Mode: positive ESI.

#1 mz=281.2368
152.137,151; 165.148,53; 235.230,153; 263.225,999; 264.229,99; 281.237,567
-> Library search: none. No confident formula. Precursor loses H2O to 263.225, CH2O2 to 235.230. RT 4.2 min.

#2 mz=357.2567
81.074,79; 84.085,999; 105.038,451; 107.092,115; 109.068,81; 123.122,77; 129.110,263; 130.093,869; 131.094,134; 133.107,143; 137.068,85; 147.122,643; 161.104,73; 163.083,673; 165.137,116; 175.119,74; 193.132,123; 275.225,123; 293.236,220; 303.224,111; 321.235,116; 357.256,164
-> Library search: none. No confident formula. Precursor loses 2 H2O to 321.235, 3 H2O to 303.224. RT 4.2 min.

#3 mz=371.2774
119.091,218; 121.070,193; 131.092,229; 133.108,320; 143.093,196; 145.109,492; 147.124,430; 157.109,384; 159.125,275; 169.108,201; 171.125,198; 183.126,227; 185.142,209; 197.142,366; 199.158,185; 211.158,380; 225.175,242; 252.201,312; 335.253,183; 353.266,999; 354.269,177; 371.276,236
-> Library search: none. Ranked ion formulas (unconfirmed): C17H35N6O3+ (92% of fragment height). The first would be C17H34N6O3 as [M+H]+. If C17H35N6O3+: peaks explained: 353.266 C17H33N6O2+, 335.253 C17H31N6O+, 252.201 C9H26N5O3+, 183.126 C8H15N4O+, 171.125 C7H15N4O+, 169.108 C7H13N4O+, 159.125 C6H15N4O+, 157.109 C6H13N4O+, 147.124 C5H15N4O+, 145.109 C5H13N4O+, 143.093 C5H11N4O+, 133.108 C4H13N4O+, 131.092 C4H11N4O+. Precursor loses H2O to 353.266. RT 4.2 min.

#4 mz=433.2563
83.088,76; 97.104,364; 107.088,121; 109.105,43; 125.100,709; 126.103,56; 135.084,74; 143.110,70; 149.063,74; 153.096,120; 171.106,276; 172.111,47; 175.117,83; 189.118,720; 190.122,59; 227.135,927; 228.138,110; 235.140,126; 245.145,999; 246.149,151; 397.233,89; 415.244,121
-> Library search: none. No confident formula. Precursor loses H2O to 415.244. Low-mass fragments fit 107.088 C8H11+. RT 4.8 min.

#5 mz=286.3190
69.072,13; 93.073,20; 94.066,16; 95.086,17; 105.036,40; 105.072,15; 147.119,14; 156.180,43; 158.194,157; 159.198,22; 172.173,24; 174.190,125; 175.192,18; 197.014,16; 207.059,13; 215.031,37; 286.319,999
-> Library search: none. No confident formula. Low-mass fragments fit 69.072 C5H9+. RT 4.8 min.

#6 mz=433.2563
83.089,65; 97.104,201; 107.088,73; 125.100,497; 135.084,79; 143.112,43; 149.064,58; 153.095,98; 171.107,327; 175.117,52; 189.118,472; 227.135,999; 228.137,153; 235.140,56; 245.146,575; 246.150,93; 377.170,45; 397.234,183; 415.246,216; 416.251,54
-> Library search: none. No confident formula. Precursor loses H2O to 415.246, 2 H2O to 397.234. RT 4.9 min.

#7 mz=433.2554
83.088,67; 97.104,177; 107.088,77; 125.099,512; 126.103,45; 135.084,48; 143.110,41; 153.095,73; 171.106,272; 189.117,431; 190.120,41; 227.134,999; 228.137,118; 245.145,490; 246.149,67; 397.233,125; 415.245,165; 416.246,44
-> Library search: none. No confident formula. Precursor loses H2O to 415.245, 2 H2O to 397.233. RT 4.9 min.

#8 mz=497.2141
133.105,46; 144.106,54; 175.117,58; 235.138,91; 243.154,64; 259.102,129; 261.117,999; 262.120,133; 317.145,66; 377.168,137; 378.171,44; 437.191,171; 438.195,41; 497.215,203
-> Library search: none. Ranked ion formulas (unconfirmed): C24H37N2O5S2+ (87% of fragment height). Precursor loses C2H4O2 to 437.191. RT 4.9 min.

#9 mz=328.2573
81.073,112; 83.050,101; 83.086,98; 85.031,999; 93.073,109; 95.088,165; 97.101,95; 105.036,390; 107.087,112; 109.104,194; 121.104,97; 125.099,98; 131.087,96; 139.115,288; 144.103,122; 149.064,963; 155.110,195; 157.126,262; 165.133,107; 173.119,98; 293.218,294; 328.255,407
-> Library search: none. No confident formula. Precursor loses H2O + NH3 to 293.218. Low-mass fragments fit 107.087 C8H11+, 97.101 C7H13+, 83.086 C6H11+. RT 5.0 min.

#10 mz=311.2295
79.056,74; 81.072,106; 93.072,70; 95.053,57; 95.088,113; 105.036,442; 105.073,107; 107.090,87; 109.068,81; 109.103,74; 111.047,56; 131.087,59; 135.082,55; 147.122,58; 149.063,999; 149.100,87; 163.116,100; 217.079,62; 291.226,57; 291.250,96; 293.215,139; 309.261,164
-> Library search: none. No confident formula. Low-mass fragments fit 109.103 C8H13+, 81.072 C6H9+, 79.056 C6H7+. RT 5.0 min.

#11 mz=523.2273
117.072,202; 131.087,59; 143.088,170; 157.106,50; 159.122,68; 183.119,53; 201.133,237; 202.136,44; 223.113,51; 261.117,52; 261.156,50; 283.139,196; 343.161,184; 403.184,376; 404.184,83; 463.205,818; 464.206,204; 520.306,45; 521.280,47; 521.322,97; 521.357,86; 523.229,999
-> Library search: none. No confident formula. Precursor loses C2H4O2 to 463.205, C6H12O6 to 343.161. RT 5.0 min.

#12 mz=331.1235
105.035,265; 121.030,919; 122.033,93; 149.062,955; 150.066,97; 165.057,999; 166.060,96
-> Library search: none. Ranked ion formulas (unconfirmed): C16H19N4O2S+ (95% of fragment height). RT 5.2 min.

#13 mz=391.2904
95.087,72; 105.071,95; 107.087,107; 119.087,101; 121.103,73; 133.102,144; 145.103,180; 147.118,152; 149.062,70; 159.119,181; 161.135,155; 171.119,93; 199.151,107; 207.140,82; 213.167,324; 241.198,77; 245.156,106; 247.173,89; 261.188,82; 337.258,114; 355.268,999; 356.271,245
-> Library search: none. Ranked ion formulas (unconfirmed): C21H43O4S+ (100% of fragment height). Precursor loses 2 H2O to 355.268, 3 H2O to 337.258. Low-mass fragments fit 121.103 C9H13+, 107.087 C8H11+, 95.087 C7H11+. RT 5.2 min.

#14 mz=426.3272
109.103,50 (C8H13+); 119.085,105 (C9H11+); 123.081,45 (C8H11O+); 125.098,59 (C8H13O+); 133.105,65; 145.102,70 (C11H13+); 147.118,55 (C11H15+); 149.063,43; 159.117,132 (C12H15+); 161.132,59 (C12H17+); 180.993,49; 199.150,44 (C15H19+); 213.167,102; 227.145,67 (C16H19O+); 241.198,90; 245.158,85; 337.268,52; 355.268,999; 356.273,273; 373.284,79; 374.280,61; 423.243,49
-> Tentative composition C24H44NO5+. This scan alone may not settle the call. RT 5.3 min.

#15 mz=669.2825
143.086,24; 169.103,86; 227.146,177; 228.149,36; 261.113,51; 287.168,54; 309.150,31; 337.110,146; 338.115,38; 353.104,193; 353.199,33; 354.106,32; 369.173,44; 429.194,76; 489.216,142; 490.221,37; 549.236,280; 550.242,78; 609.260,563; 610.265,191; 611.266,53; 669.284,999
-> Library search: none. No confident formula. Precursor loses C2H4O2 to 609.260, C6H12O6 to 489.216. RT 5.3 min.

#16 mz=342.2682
81.072,62; 85.029,999 (C4H5O2+); 95.050,44 (C6H7O+); 105.034,910 (C7H5O+); 105.070,43 (C8H9+); 116.986,49; 119.087,44 (C9H11+); 121.104,63; 135.045,91 (C8H7O2+); 144.103,119 (C7H14NO2+); 149.062,120 (C9H9O2+); 157.051,107 (C7H9O4+); 163.077,891 (C10H11O2+); 163.150,92; 164.079,73; 181.160,89 (C12H21O+); 197.012,44; 205.125,51; 215.025,54; 240.235,89 (C15H30NO+); 283.195,183; 342.268,471 (C19H36NO4+ (precursor))
-> A weak lead: CAR 12:1, C19H36NO4, [M]+. RT 5.3 min.

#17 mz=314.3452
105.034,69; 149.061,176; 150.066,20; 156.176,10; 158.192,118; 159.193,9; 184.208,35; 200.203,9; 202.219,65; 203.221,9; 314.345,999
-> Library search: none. No confident formula. Low-mass fragments fit 158.192 C10H24N+, 156.176 C10H22N+. RT 5.3 min.

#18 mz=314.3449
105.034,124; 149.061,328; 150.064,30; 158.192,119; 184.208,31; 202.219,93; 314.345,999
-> Tentative composition C20H44NO+. This scan alone may not settle the call. RT 5.4 min.

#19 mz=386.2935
81.070,130 (C6H9+); 85.030,842 (C4H5O2+); 95.087,155 (C7H11+); 103.041,61 (C4H7O3+); 109.102,151 (C8H13+); 119.085,46 (C9H11+); 121.102,43 (C9H13+); 123.118,108 (C9H15+); 144.104,188 (C7H14NO2+); 145.051,120 (C6H9O4+); 149.060,63 (C9H9O2+); 162.114,43 (C7H16NO3+); 165.165,135 (C12H21+); 183.175,66 (C12H23O+); 189.165,78 (C14H21+); 207.178,49; 229.110,123 (C11H17O5+); 230.113,52; 231.125,108 (C11H19O5+); 309.211,42; 327.220,42 (C18H31O5+); 386.294,999 (C21H40NO5+ (precursor))
-> A weak lead: CAR 14:1;O, C21H39NO5, [M+H]+. This scan alone may not settle the call. RT 5.4 min.

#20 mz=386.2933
67.056,27 (C5H7+); 81.071,104 (C6H9+); 83.086,77 (C6H11+); 85.029,60 (C4H5O2+); 95.086,489 (C7H11+); 96.089,31; 97.102,50 (C7H13+); 109.102,447 (C8H13+); 110.105,25; 123.117,135 (C9H15+); 144.103,142 (C7H14NO2+); 145.050,25 (C6H9O4+); 165.165,247 (C12H21+); 166.168,24; 183.175,300 (C12H23O+); 184.179,31; 327.219,44 (C18H31O5+); 386.293,999 (C21H40NO5+ (precursor))
-> Likely formula C21H39NO5 ([M+H]+, ion C21H40NO5+). RT 5.4 min.

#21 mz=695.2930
131.086,28 (C10H11+); 169.103,42 (C13H13+); 253.159,209; 254.165,40; 313.183,34; 335.164,28; 351.213,53; 365.138,25; 383.213,27; 385.189,47 (C19H29O8+); 395.185,46; 455.209,69; 515.226,82 (C26H36NaO9+); 516.229,40; 575.251,179; 576.254,60; 635.270,396 (C30H44NaO13+); 636.274,165; 637.274,40; 693.374,21; 693.437,21; 695.294,999 (C32H48NaO15+ (precursor))
-> Likely formula C32H48O15 ([M+Na]+, ion C32H48NaO15+). This scan alone may not settle the call. RT 5.5 min.

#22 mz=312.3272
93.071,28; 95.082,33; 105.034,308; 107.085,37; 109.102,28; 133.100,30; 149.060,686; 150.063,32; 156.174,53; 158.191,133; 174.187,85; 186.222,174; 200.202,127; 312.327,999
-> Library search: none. No confident formula. Low-mass fragments fit 174.187 C10H24NO+, 158.191 C10H24N+, 156.174 C10H22N+. RT 5.5 min.

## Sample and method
Species: Homo sapiens
MS platform: maXis
Preparation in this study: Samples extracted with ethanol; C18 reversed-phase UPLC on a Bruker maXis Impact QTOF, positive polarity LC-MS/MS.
Material: feces
Clinical group: healthy late preterm infant
Method: C18 RP-UPLC maXis Impact positive mode
